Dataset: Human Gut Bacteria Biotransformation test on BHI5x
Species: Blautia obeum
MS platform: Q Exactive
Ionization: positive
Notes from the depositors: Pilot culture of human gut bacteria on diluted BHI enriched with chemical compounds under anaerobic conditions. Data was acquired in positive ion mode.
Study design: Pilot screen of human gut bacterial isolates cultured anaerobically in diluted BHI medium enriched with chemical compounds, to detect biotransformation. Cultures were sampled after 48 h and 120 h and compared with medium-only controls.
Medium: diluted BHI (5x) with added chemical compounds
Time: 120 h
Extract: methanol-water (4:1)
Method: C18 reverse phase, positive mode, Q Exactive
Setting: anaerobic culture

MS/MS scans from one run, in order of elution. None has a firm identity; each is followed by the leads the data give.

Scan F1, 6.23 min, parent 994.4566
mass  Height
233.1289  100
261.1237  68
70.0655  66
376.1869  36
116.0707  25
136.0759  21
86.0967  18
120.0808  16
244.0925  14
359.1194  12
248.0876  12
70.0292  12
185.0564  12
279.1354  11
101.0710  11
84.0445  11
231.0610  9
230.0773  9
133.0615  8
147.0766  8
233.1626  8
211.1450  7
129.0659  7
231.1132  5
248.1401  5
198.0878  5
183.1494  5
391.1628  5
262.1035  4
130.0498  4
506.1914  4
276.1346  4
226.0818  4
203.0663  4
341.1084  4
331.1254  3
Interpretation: Fragments with one fitting formula: 147.0766 C5H11N2O3+, 136.0759 C8H10NO+, 129.0659 C5H9N2O2+, 120.0808 C8H10N+, 116.0707 C5H10NO2+, 101.0710 C4H9N2O+, 86.0967 C5H12N+, 84.0445 C4H6NO+, 70.0655 C4H8N+, 70.0292 C3H4NO+.

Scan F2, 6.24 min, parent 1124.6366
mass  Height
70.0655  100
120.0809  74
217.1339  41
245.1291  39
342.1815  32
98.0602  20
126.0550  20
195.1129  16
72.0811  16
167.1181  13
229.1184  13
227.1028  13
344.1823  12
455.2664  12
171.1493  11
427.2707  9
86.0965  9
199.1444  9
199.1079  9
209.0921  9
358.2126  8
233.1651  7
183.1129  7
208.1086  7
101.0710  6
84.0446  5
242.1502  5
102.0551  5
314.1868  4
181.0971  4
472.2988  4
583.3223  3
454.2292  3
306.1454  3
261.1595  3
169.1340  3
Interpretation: Fragments with one fitting formula: 171.1493 C9H19N2O+, 167.1181 C9H15N2O+, 126.0550 C6H8NO2+, 120.0809 C8H10N+, 101.0710 C4H9N2O+, 98.0602 C5H8NO+, 86.0965 C5H12N+, 84.0446 C4H6NO+, 72.0811 C4H10N+, 70.0655 C4H8N+.

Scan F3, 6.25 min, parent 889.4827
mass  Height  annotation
70.0655  100  C4H8N+
229.1551  94  C11H21N2O3+
383.2294  55
217.1339  36  C13H17N2O+
155.0817  32  C7H11N2O2+
286.1764  22  C13H24N3O4+
136.0759  19  C8H10NO+
235.1444  16  C13H19N2O2+
245.1288  16  C14H17N2O2+
263.1394  15  C14H19N2O3+
127.0867  14  C6H11N2O+
72.0812  6  C4H10N+
120.0809  6  C8H10N+
183.1493  6  C10H19N2O+
337.2245  4  C17H29N4O3+
360.1923  4
252.1347  4
270.1453  4
399.2033  2
261.1236  2
86.0965  2
169.1338  2
233.1288  2
197.1289  2
240.1702  2
627.3499  2
365.2233  1
268.1654  1
132.1020  1
115.0872  1
269.1514  1
Interpretation: [M+H]+ of C46H64N8O10; a weak lead is CCC(C)C(NC(=O)C1CCCN1C(=O)CNC(=O)C1CCCN1C(=O)C(Cc1ccccc1)NC(=O)C1CCCN1C(=O)C(Cc1ccc(O)cc1)NC(=O)C(N)C(C)C)C(=O)O or something close to it. Class: Carboxylic acids and derivatives.
Chance of each structure for C46H64N8O10 [M+H]+: CCC(C)C(NC(=O)C1CCCN1C(=O)CNC(=O)C1CCCN1C(=O)C(Cc1ccccc1)NC(=O)C1CCCN1C(=O)C(Cc1ccc(O)cc1)NC(=O)C(N)C(C)C)C(=O)O, p=0.23 | CCC(C)C(NC(=O)C1CCCN1C(=O)CNC(=O)C1CCCN1C(=O)C(Cc1ccccc1)NC(=O)C1CCCN1C(=O)C(NC(=O)C(N)Cc1ccc(O)cc1)C(C)C)C(=O)O (in silico), p=0.03 | none of these, p=0.74

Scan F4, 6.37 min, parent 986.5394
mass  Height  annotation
70.0655  100  C4H8N+
183.1494  72  C10H19N2O+
337.2238  63  C17H29N4O3+
155.0816  61  C7H11N2O2+
217.1342  44  C13H17N2O+
365.2193  39
245.1285  23  C14H17N2O2+
252.1349  23  C12H18N3O3+
136.0757  22  C8H10NO+
480.2818  21
235.1447  20  C13H19N2O2+
211.1449  18  C11H19N2O2+
263.1389  17  C14H19N2O3+
86.0966  11  C5H12N+
127.0867  10  C6H11N2O+
240.1710  10  C12H22N3O2+
360.1931  8
72.0813  7  C4H10N+
116.0706  6  C5H10NO2+
268.1673  6
120.0812  5  C8H10N+
570.7792  4
233.1294  4  C13H17N2O2+
674.5474  4
398.9974  4
326.2072  4
215.2250  3
94.0725  3
69.9345  3
Interpretation: [M+H]+ of C51H71N9O11; a weak lead is CCC(C)C(NC(=O)C1CCCN1C(=O)CNC(=O)C1CCCN1C(=O)C(Cc1ccccc1)NC(=O)C1CCCN1C(=O)C(Cc1ccc(O)cc1)NC(=O)C(N)C(C)C)C(=O)N1CCCC1C(=O)O or something close to it.
Chance of each structure for C51H71N9O11 [M+H]+: CCC(C)C(NC(=O)C1CCCN1C(=O)CNC(=O)C1CCCN1C(=O)C(Cc1ccccc1)NC(=O)C1CCCN1C(=O)C(Cc1ccc(O)cc1)NC(=O)C(N)C(C)C)C(=O)N1CCCC1C(=O)O, p=0.35 | none of these, p=0.65

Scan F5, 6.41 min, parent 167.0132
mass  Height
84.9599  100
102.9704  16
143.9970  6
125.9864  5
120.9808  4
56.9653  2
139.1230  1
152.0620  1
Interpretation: Reads as inorganic or metal-containing ion.

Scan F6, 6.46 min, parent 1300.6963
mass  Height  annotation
70.0655  100  C4H8N+
183.1494  83  C10H19N2O+
155.0817  60  C7H11N2O2+
337.2248  59  C17H29N4O3+
201.1237  59  C9H17N2O3+
230.1141  55  C9H16N3O4+
173.1286  36  C8H17N2O2+
72.0812  26  C4H10N+
252.1344  26  C12H18N3O3+
300.1926  24
217.1343  23  C13H17N2O+
365.2184  21
136.0759  18  C8H10NO+
240.1712  17  C12H22N3O2+
245.1294  16  C14H17N2O2+
86.0968  11  C5H12N+
255.1706  11  C13H23N2O3+
115.0866  10  C5H11N2O+
120.0807  10  C8H10N+
594.3259  8
91.8868  8
127.0870  8  C6H11N2O+
235.1438  7  C13H19N2O2+
263.1383  6
213.0875  6  C9H13N2O4+
183.0786  6
261.1240  5  C14H17N2O3+
737.2701  5
722.2935  5
297.9381  5
211.1445  5  C11H19N2O2+
416.8353  5
156.8700  5
845.0847  4
138.1283  4  C9H16N+
120.1063  4
Interpretation: Ion formula probably C64H94N13O16+.

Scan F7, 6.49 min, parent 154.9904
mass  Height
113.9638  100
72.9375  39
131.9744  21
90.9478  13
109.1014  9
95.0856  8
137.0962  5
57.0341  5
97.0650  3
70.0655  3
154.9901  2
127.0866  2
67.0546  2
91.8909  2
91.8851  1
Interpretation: Reads as inorganic or metal-containing ion.

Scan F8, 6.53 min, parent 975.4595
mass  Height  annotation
340.1257  100  C13H18N5O6+
70.0655  77  C4H8N+
233.1289  74  C13H17N2O2+
261.1240  64  C14H17N2O3+
212.0667  56  C8H10N3O4+
229.0938  54  C8H13N4O4+
376.1874  52
487.1944  38
323.0985  32
195.0401  24  C8H7N2O4+
116.0710  24  C5H10NO2+
136.0758  14  C8H10NO+
279.1341  12  C14H19N2O4+
120.0811  12  C8H10N+
129.0660  9  C5H9N2O2+
312.1306  8  C12H18N5O5+
101.0710  7  C4H9N2O+
459.2027  6
84.0447  6  C4H6NO+
91.8866  5
183.1492  3
211.1450  3
53.0260  3
177.9648  3
83.8866  3
Interpretation: Ion formula probably C47H63N10O13+. Class: Polypeptides.

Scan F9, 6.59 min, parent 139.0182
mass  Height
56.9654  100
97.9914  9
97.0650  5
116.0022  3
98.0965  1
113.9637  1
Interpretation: Likely calcium adduct ion: CaC4H7N2O+.

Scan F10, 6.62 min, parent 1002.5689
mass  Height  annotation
229.1550  100  C11H21N2O3+
70.0655  91  C4H8N+
383.2298  58
136.0759  41  C8H10NO+
155.0816  34  C7H11N2O2+
217.1339  33  C13H17N2O+
286.1764  25  C13H24N3O4+
185.1652  24  C10H21N2O+
213.1603  22  C11H21N2O2+
86.0966  20  C5H12N+
245.1291  20  C14H17N2O2+
120.0810  18  C8H10N+
127.0869  15  C6H11N2O+
183.1499  10  C10H19N2O+
261.1243  9  C14H17N2O3+
233.1291  8  C13H17N2O2+
72.0812  6  C4H10N+
211.1445  5  C11H19N2O2+
337.2245  5  C17H29N4O3+
252.1357  4
270.1441  4
287.2120  3
358.2121  3
376.2244  3
331.1996  3
286.2043  3
388.1880  3
333.0477  2
639.5781  2
115.0872  2
380.2006  2
390.1108  2
268.1665  2
455.1558  2
116.0709  2
235.1461  2
Interpretation: Ion formula probably C52H76N9O11+.

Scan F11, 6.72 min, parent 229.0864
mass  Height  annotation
229.0861  100  precursor
135.0441  73  C8H7O2+ from *C=CC1=CC(=O)CC(O)=C1
107.0492  40  C7H7O+
119.0493  30  C8H7O+ from *C=Cc1ccc(O)cc1
91.0543  14  C7H7+ benzyl/tropylium
183.0806  9  C13H11O+ (CH2O2 lost)
211.0755  9  C14H11O2+ (H2O lost)
111.0442  6  C6H7O2+ from *C1=CC(=O)CC(O)=C1
165.0700  5  C13H9+ (CH2O2 + H2O lost)
145.0649  4  C10H9O+ (C4H4O2 lost)
120.0570  3
136.0519  3
193.0647  3
121.0285  3
95.0493  2
123.0442  2
141.0699  2
187.0754  1
201.0912  1
155.0854  1
159.0806  1
109.0285  1
153.0701  1
157.0652  1
Interpretation: [M+H]+ of C14H12O3, probably O=C1C=C(C=Cc2ccc(O)cc2)C=C(O)C1. Class: Stilbenes.
Chance of each structure for C14H12O3 [M+H]+: O=C1C=C(C=Cc2ccc(O)cc2)C=C(O)C1, p=0.75 | none of these, p=0.25

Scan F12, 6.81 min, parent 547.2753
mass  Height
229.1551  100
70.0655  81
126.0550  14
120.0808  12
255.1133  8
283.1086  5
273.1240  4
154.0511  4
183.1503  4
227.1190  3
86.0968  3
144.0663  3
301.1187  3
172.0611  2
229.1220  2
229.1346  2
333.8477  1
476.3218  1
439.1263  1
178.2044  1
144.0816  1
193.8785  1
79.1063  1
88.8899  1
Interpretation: Fragments with one fitting formula: 126.0550 C6H8NO2+, 120.0808 C8H10N+, 70.0655 C4H8N+.

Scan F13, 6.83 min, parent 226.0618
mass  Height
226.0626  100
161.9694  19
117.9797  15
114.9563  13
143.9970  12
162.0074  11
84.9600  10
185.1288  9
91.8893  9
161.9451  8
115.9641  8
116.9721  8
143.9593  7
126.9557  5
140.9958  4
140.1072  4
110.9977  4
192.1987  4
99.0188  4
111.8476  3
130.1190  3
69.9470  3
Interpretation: Unassigned.

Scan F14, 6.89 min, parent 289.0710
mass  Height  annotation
289.0709  100  precursor
163.0391  78  C9H7O3+
153.0183  66  C7H5O4+
179.0340  8  C9H7O4+
145.0285  6  C9H5O2+
171.0289  4  C7H7O5+
271.0603  4  C15H11O5+ (H2O lost)
135.0441  3  C8H7O2+
187.0392  3
111.0077  3
123.0441  2
139.0391  2
205.0495  2
151.0393  1
247.0603  1
117.0334  1
161.0597  1
253.0501  1
Interpretation: [M+H]+ of C15H12O6; probably Eriodictyol, O=C1CC(c2ccc(O)c(O)c2)Oc2cc(O)cc(O)c21 or a near isomer. Class: Linear 1,3-diarylpropanoids.
Chance of each structure for C15H12O6 [M+H]+: Eriodictyol, O=C1CC(c2ccc(O)c(O)c2)Oc2cc(O)cc(O)c21, p=0.47 | 2',3,4,4',6'-pentahydroxychalcone, O=C(C=Cc1ccc(O)c(O)c1)c1c(O)cc(O)cc1O, p=0.22 | none of these, p=0.31

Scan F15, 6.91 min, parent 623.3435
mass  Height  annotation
70.0656  100  C4H8N+
229.1551  65  C11H21N2O3+
212.1033  20  C9H14N3O3+
281.1486  8
309.1455  5
167.0816  5  C8H11N2O2+
156.1025  3
440.2499  3
195.0761  3
183.1498  3
395.1937  3
86.0965  2
184.1081  2
350.1716  2
120.0807  2
276.1016  1
417.3866  1
161.1109  1
85.9512  1
Interpretation: Ion formula probably C29H47N6O9+.
